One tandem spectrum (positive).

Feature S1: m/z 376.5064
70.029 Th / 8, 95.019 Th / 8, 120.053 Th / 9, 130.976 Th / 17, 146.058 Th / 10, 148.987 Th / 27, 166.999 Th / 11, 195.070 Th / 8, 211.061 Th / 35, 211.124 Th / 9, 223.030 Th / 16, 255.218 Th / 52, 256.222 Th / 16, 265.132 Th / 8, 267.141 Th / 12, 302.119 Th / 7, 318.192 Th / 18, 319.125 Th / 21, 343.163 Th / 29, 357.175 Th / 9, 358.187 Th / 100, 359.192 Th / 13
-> Fragments with one fitting formula: 70.029 C3H4NO+. Retention 4.8 min.

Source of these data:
Species named by the depositors: Skin microbe isolates
Instrument: impact HD
Setting: human skin isolate
Material: culture extract of skin isolate
Medium: TSB
Extract: SPE HLB, 100% MeOH elution
Title: Human Skin Microbiome Isolates
MassIVE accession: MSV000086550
